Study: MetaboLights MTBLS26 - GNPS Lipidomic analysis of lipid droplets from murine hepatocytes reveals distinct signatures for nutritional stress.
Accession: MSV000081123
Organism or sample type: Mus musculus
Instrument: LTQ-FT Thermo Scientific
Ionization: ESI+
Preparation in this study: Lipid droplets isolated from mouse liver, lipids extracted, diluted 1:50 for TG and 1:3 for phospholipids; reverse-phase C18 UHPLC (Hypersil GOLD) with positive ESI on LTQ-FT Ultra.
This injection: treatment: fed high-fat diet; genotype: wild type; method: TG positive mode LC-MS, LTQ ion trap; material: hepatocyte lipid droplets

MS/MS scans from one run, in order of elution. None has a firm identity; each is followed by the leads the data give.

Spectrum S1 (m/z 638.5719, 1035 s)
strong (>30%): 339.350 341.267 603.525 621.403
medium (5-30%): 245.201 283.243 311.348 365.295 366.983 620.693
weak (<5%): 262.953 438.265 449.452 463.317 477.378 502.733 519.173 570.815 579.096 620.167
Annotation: Best ion formula, uncertain: C39H76NO5+.

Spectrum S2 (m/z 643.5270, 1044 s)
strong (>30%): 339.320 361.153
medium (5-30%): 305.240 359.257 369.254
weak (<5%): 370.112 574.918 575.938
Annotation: Best ion formula, uncertain: C39H72NaO5+. Another ion of the same compound would help confirm this. Some main peaks are unassigned, so the spectrum may be mixed.

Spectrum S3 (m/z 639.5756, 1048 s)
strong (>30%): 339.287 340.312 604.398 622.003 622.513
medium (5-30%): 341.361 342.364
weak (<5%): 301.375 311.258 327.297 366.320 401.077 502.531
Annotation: Best ion formula, uncertain: C39H76NO5+. What was isolated is the M+1 isotope of that ion.

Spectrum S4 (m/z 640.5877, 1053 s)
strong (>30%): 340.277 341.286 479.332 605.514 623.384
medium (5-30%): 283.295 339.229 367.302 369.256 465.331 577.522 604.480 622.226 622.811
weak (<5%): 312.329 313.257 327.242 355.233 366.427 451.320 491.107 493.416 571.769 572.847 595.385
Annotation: Best ion formula, uncertain: C39H78NO5+.

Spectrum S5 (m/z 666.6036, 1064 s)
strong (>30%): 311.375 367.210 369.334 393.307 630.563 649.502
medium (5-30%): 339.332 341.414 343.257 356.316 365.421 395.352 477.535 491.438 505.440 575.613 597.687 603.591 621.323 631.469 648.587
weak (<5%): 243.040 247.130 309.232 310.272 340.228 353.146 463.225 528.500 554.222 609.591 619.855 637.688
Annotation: Best ion formula, uncertain: C41H80NO5+. A better scan would help confirm this. Some main peaks are unassigned, so the spectrum may be mixed.

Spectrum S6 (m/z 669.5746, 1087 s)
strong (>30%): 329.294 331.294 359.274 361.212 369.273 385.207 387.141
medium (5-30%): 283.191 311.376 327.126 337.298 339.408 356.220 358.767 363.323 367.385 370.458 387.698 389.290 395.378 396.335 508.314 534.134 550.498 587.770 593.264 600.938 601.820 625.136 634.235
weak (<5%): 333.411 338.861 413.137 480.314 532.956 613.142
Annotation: Best ion formula, uncertain: C39H77N2O6+. Another ion of the same compound would help confirm this.

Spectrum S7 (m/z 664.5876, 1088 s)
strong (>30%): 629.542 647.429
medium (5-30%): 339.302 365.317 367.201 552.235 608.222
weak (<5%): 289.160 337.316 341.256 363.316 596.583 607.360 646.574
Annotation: Best ion formula, uncertain: C41H78NO5+. Some main peaks are unassigned, so the spectrum may be mixed.

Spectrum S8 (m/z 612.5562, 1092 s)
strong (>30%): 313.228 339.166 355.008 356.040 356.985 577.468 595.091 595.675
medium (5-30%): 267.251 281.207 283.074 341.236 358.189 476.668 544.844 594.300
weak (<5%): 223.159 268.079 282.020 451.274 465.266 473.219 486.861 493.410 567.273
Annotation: Best ion formula, uncertain: C37H74NO5+. A better scan would help confirm this. Some main peaks are unassigned, so the spectrum may be mixed.

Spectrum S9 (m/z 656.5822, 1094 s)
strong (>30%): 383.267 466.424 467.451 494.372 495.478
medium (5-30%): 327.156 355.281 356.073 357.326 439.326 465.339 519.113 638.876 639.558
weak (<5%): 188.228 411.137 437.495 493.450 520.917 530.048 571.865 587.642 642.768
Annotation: Best ion formula, uncertain: C39H78NO6+.

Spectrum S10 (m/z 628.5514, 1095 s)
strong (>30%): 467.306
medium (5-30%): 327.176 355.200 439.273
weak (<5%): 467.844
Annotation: Best ion formula, uncertain: C37H74NO6+. A better scan would help confirm this. Some main peaks are unassigned, so the spectrum may be mixed.

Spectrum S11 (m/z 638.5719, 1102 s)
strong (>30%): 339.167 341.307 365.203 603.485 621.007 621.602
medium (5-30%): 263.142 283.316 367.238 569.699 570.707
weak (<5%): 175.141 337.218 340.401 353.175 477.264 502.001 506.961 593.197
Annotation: Likely formula C39H72O5 ([M+NH4]+, ion C39H76NO5+). Some main peaks are unassigned, so the spectrum may be mixed.

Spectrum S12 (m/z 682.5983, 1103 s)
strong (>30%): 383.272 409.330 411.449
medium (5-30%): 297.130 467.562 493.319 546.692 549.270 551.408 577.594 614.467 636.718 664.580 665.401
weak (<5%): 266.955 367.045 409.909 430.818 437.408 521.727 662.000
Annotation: Best ion formula, uncertain: C41H80NO6+. Some main peaks are unassigned, so the spectrum may be mixed.

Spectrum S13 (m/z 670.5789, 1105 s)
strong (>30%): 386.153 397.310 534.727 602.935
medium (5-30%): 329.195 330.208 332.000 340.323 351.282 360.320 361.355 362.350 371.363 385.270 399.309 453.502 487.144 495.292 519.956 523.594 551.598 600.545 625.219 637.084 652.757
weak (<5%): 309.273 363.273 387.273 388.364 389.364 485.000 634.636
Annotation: Best ion formula, uncertain: C43H76NO4+. Some main peaks are unassigned, so the spectrum may be mixed.

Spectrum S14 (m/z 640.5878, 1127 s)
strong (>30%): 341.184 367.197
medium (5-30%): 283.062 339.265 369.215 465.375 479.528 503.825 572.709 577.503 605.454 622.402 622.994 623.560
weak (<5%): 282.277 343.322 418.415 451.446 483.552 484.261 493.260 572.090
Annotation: Best ion formula, uncertain: C39H78NO5+. A better scan would help confirm this. Some main peaks are unassigned, so the spectrum may be mixed.

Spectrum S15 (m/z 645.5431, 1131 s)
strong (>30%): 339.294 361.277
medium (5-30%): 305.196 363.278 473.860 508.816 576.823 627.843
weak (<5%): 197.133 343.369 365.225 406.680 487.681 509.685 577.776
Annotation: Best ion formula, uncertain: C39H74NaO5+. Another ion of the same compound would help confirm this. Some main peaks are unassigned, so the spectrum may be mixed.

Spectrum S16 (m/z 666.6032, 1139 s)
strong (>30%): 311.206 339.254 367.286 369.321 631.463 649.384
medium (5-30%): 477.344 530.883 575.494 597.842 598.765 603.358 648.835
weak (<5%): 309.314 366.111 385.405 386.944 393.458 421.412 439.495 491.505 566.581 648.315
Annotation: Best ion formula, uncertain: C41H80NO5+. Some main peaks are unassigned, so the spectrum may be mixed.
